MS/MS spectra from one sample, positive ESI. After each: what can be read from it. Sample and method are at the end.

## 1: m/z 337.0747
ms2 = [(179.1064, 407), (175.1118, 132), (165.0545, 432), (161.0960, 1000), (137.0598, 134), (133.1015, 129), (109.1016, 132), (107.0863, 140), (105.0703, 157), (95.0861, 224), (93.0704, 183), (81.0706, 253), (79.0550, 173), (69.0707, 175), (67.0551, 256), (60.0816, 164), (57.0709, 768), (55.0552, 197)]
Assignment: Small ions: 133.1015 C10H13+, 109.1016 C8H13+, 107.0863 C8H11+, 105.0703 C8H9+, 95.0861 C7H11+, 93.0704 C7H9+, 81.0706 C6H9+, 79.0550 C6H7+, 69.0707 C5H9+, 67.0551 C5H7+, 60.0816 C3H10N+. It comes off at 563 s.

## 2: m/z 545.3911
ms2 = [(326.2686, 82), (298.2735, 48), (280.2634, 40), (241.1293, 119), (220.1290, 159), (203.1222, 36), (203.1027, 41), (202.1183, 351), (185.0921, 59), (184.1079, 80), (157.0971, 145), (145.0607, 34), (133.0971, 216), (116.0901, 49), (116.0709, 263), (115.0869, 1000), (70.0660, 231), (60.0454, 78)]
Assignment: Small ions: 116.0709 C5H10NO2+, 115.0869 C5H11N2O+, 70.0660 C4H8N+. It comes off at 550 s.

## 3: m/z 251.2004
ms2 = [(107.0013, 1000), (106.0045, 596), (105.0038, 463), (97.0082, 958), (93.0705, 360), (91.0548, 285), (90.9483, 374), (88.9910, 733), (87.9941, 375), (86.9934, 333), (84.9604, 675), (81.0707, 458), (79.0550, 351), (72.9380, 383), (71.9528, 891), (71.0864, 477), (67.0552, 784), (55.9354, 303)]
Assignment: Best ion formula, uncertain: C16H27O2+. Much of the strong signal is not assigned to this ion. It comes off at 588 s.

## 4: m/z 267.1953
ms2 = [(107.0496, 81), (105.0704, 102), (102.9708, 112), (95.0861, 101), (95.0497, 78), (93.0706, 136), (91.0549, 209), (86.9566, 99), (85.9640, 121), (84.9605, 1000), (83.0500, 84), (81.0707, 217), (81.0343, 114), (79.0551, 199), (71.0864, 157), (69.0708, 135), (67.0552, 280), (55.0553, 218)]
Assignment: Ion C16H27O3+, likely [M+H]+ of C16H26O3; structure open. Confidence 0.82. It comes off at 575 s.
Assigned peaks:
55.0553 C4H7+
67.0552 C5H7+
69.0708 C5H9+
71.0864 C5H11+
79.0551 C6H7+
81.0343 C5H5O+
81.0707 C6H9+
83.0500 C5H7O+
91.0549 C7H7+
93.0706 C7H9+
95.0497 C6H7O+
95.0861 C7H11+
105.0704 C8H9+
107.0496 C7H7O+
Chance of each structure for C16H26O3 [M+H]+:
5-Pentyl-2-furanheptanoic acid, CCCCCc1ccc(CCCCCCC(=O)O)o1 (30%)
5-Butyl-2-furanoctanoic acid, CCCCc1ccc(CCCCCCCC(=O)O)o1 (4%)
5-Hexyl-2-furanhexanoic acid, CCCCCCc1ccc(CCCCCC(=O)O)o1 (3%)
other (63%)

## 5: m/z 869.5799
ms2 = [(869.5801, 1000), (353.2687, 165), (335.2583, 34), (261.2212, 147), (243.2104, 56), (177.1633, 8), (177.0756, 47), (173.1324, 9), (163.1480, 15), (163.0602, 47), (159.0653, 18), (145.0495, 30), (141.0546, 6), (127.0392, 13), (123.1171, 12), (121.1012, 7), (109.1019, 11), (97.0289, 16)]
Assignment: Small ions: 127.0392 C6H7O3+, 123.1171 C9H15+, 109.1019 C8H13+, 97.0289 C5H5O2+. It comes off at 595 s.

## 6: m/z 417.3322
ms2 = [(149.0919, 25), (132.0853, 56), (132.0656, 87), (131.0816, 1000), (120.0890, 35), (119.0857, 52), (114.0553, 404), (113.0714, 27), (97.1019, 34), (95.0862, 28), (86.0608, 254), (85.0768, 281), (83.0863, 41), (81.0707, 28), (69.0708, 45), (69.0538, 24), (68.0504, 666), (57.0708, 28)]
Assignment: Small ions: 114.0553 C5H8NO2+, 86.0608 C4H8NO+, 85.0768 C4H9N2+. It comes off at 548 s.

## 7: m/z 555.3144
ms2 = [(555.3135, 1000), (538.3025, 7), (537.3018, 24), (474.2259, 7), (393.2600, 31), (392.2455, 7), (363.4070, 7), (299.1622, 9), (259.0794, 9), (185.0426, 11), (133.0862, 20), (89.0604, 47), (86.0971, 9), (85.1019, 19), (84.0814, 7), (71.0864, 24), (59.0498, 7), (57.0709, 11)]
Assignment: Small ions: 89.0604 C4H9O2+, 86.0971 C5H12N+, 85.1019 C6H13+, 84.0814 C5H10N+, 71.0864 C5H11+, 59.0498 C3H7O+. It comes off at 552 s.

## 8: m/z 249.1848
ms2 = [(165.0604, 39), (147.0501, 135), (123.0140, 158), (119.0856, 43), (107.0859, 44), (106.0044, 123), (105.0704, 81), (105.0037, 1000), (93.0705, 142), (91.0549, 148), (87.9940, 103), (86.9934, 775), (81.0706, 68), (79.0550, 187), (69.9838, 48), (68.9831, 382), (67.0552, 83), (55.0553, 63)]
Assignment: The ion is C16H25O2+. Much of the strong signal is not assigned to this ion. It comes off at 552 s.

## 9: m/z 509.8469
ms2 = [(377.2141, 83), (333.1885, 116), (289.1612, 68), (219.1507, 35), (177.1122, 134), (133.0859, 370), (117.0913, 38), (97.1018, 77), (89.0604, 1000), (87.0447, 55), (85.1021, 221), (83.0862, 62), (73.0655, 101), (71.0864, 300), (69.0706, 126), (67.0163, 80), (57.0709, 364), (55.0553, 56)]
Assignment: Small ions: 97.1018 C7H13+, 89.0604 C4H9O2+, 87.0447 C4H7O2+, 85.1021 C6H13+, 83.0862 C6H11+, 73.0655 C4H9O+, 71.0864 C5H11+, 69.0706 C5H9+. It comes off at 590 s.

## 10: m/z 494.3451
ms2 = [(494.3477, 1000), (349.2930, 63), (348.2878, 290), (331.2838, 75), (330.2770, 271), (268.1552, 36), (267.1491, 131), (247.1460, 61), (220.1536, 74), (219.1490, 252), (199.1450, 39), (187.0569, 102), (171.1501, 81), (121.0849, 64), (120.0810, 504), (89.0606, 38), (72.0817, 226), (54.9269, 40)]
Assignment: Small ions: 171.1501 C9H19N2O+, 120.0810 C8H10N+, 89.0606 C4H9O2+, 72.0817 C4H10N+. It comes off at 589 s.

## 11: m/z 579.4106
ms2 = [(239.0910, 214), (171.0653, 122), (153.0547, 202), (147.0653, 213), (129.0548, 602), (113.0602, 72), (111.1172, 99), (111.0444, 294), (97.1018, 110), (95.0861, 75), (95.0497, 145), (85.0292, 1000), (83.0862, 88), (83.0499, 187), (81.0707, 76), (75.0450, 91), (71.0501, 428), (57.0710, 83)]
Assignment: Small ions: 113.0602 C6H9O2+, 111.1172 C8H15+, 111.0444 C6H7O2+, 97.1018 C7H13+, 95.0861 C7H11+, 95.0497 C6H7O+, 85.0292 C4H5O2+, 83.0862 C6H11+, 83.0499 C5H7O+, 81.0707 C6H9+, 71.0501 C4H7O+. It comes off at 574 s.

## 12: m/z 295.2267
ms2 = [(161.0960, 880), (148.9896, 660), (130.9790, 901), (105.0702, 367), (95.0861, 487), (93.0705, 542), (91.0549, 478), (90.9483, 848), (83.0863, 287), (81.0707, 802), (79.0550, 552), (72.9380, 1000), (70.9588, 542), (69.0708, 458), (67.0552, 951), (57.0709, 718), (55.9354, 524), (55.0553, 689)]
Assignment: Small ions: 105.0702 C8H9+, 95.0861 C7H11+, 93.0705 C7H9+, 91.0549 C7H7+, 83.0863 C6H11+, 81.0707 C6H9+, 79.0550 C6H7+, 69.0708 C5H9+. It comes off at 555 s.

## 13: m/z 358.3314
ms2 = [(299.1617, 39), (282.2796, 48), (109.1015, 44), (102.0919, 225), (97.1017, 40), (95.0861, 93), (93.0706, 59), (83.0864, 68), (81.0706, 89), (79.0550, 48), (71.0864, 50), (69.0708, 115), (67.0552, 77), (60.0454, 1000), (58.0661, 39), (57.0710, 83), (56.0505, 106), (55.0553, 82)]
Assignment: Ion C21H44NO3+, likely [M+H]+ of C21H43NO3; structure open. Confidence 0.81. It comes off at 561 s.
Assigned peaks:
55.0553 C4H7+
56.0505 C3H6N+
57.0710 C4H9+
60.0454 C2H6NO+
67.0552 C5H7+
69.0708 C5H9+
71.0864 C5H11+
79.0550 C6H7+
81.0706 C6H9+
83.0864 C6H11+
93.0706 C7H9+
95.0861 C7H11+
97.1017 C7H13+
102.0919 C5H12NO+
109.1015 C8H13+

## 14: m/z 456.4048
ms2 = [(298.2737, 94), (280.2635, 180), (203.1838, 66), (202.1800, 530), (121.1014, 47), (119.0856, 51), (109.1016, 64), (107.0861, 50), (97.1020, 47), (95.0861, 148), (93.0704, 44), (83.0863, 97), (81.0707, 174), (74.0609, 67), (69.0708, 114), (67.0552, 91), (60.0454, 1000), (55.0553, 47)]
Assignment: Small ions: 109.1016 C8H13+, 107.0861 C8H11+, 95.0861 C7H11+, 83.0863 C6H11+, 81.0707 C6H9+, 74.0609 C3H8NO+, 69.0708 C5H9+. It comes off at 547 s.

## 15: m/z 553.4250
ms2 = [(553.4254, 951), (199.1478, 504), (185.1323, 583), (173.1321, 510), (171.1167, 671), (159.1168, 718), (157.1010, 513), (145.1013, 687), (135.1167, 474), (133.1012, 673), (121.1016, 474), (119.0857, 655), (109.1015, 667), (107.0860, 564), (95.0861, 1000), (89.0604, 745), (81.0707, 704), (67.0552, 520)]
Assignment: Best ion formula, uncertain: C36H57O4+. Confidence 0.52. It comes off at 593 s.
Assigned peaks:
67.0552 C5H7+
81.0707 C6H9+
95.0861 C7H11+
107.0860 C8H11+
109.1015 C8H13+
119.0857 C9H11+
121.1016 C9H13+
133.1012 C10H13+
135.1167 C10H15+
145.1013 C11H13+
159.1168 C12H15+
553.4254 C36H57O4+ (precursor)

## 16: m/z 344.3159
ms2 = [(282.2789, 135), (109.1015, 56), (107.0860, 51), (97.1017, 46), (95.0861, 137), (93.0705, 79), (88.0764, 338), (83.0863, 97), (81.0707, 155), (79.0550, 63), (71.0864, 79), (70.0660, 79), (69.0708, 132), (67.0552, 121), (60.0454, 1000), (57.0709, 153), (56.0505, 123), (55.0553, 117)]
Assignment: Ion C20H42NO3+, likely [M+H]+ of C20H41NO3; structure open. Confidence 0.87. It comes off at 548 s.
Assigned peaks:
55.0553 C4H7+
56.0505 C3H6N+
57.0709 C4H9+
60.0454 C2H6NO+
67.0552 C5H7+
69.0708 C5H9+
70.0660 C4H8N+
71.0864 C5H11+
79.0550 C6H7+
81.0707 C6H9+
83.0863 C6H11+
88.0764 C4H10NO+
93.0705 C7H9+
95.0861 C7H11+
97.1017 C7H13+
107.0860 C8H11+
109.1015 C8H13+
Chance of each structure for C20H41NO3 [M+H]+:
4-(hydroxymethyl)-2-methyl-6-tetradecyl-1,3-oxazinan-5-ol, CCCCCCCCCCCCCCC1OC(C)NC(CO)C1O (18%)
other (82%)

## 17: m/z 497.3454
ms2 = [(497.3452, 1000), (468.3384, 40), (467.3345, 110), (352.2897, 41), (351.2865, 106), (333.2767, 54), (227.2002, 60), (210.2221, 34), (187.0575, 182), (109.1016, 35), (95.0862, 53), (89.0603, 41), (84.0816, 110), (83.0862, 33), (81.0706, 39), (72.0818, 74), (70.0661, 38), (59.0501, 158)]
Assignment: Small ions: 109.1016 C8H13+, 95.0862 C7H11+, 89.0603 C4H9O2+, 84.0816 C5H10N+, 83.0862 C6H11+, 81.0706 C6H9+, 70.0661 C4H8N+. It comes off at 566 s.

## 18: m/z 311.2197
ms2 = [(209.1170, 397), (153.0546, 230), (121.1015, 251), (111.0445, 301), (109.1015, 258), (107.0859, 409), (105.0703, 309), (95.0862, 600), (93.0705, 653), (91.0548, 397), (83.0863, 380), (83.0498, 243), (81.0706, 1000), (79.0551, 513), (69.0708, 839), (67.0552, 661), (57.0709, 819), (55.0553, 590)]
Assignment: Small ions: 111.0445 C6H7O2+, 109.1015 C8H13+, 107.0859 C8H11+, 105.0703 C8H9+, 95.0862 C7H11+, 93.0705 C7H9+, 91.0548 C7H7+, 83.0863 C6H11+, 83.0498 C5H7O+, 81.0706 C6H9+, 79.0551 C6H7+, 69.0708 C5H9+. It comes off at 544 s.

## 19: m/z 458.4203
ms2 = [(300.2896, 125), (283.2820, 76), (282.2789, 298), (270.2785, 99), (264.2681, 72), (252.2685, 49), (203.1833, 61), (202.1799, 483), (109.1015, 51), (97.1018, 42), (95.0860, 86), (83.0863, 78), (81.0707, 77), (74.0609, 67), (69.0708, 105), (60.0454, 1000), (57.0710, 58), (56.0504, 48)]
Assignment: A weak lead: Cer 27:0;O3, C27H55NO4, [M+H]+. Confidence 0.57. It comes off at 571 s.
Assigned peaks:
56.0504 C3H6N+
57.0710 C4H9+
60.0454 C2H6NO+
69.0708 C5H9+
74.0609 C3H8NO+
81.0707 C6H9+
83.0863 C6H11+
95.0860 C7H11+
97.1018 C7H13+
109.1015 C8H13+

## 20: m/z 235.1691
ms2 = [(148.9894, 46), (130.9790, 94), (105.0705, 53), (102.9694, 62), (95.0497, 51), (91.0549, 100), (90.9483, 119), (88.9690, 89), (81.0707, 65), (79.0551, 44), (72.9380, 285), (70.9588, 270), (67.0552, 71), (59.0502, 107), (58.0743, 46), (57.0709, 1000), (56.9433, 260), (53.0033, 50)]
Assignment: Ion C15H23O2+, likely [M+H]+ of C15H22O2; structure open. Confidence 0.90. It comes off at 575 s.
Assigned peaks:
53.0033 C3HO+
57.0709 C4H9+
59.0502 C3H7O+
67.0552 C5H7+
79.0551 C6H7+
81.0707 C6H9+
91.0549 C7H7+
95.0497 C6H7O+
105.0705 C8H9+
Chance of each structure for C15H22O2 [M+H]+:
3,5-Ditert-butyl-4-hydroxybenzaldehyde, CC(C)(C)c1cc(C=O)cc(C(C)(C)C)c1O (23%)
3,5-Di-tert-butylsalicylaldehyde, CC(C)(C)c1cc(C=O)c(O)c(C(C)(C)C)c1 (12%)
other (65%)

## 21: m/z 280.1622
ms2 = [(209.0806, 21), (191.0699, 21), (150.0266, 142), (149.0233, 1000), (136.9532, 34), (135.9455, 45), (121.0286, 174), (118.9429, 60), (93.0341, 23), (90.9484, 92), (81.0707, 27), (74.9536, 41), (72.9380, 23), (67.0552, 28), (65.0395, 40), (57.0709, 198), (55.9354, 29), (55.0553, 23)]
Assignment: Ion C16H23O4+, likely [M+H]+ of C16H22O4; structure open. Likely class: Benzene and substituted derivatives. The selected precursor is its M+1 isotope peak. Confidence 0.88. It comes off at 600 s.

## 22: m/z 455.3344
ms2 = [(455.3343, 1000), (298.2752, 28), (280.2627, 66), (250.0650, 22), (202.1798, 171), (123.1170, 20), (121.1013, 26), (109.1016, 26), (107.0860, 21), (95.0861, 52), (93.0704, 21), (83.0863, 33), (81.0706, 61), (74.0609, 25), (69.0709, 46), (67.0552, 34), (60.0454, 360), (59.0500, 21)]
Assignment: Small ions: 123.1170 C9H15+, 109.1016 C8H13+, 107.0860 C8H11+, 95.0861 C7H11+, 93.0704 C7H9+, 83.0863 C6H11+, 81.0706 C6H9+, 74.0609 C3H8NO+. It comes off at 557 s.

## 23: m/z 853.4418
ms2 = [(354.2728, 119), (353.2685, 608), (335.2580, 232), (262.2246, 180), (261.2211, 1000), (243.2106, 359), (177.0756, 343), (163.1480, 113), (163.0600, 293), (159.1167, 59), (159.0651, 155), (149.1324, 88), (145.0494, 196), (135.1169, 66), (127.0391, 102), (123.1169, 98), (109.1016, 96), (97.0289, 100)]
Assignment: Small ions: 109.1016 C8H13+, 97.0289 C5H5O2+. It comes off at 591 s.

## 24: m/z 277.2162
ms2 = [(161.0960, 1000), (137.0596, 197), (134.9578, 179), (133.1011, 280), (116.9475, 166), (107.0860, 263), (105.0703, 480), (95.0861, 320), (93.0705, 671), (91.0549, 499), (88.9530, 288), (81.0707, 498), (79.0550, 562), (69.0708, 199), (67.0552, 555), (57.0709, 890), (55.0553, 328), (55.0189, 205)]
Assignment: The ion is C18H29O2+. Confidence 1.00. It comes off at 546 s.
Assigned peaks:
55.0189 C3H3O+
55.0553 C4H7+
57.0709 C4H9+
67.0552 C5H7+
69.0708 C5H9+
79.0550 C6H7+
81.0707 C6H9+
91.0549 C7H7+
93.0705 C7H9+
95.0861 C7H11+
105.0703 C8H9+
107.0860 C8H11+
133.1011 C10H13+
137.0596 C8H9O2+

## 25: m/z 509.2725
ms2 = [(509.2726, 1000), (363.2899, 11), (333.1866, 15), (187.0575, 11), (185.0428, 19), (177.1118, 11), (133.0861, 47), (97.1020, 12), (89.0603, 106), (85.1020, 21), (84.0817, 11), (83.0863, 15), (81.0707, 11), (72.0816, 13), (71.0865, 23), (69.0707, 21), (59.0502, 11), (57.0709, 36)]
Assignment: Small ions: 97.1020 C7H13+, 89.0603 C4H9O2+, 85.1020 C6H13+, 84.0817 C5H10N+, 83.0863 C6H11+, 81.0707 C6H9+, 72.0816 C4H10N+, 71.0865 C5H11+, 69.0707 C5H9+. It comes off at 586 s.

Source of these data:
Organism: Desmonostoc muscorum
Mass spectrometer: Q Exactive Focus
Preparation in this study: SPE fractionation with n-hexane, ethyl acetate and methanol; analysed on a Q Exactive Focus.
This injection: method: Q Exactive Focus; strain: LEGE 12446; material: cyanobacterial biomass extract
Title: Desmonostoc muscorum LEGE 12446
Keywords: Cyanobacteria, Natural Products
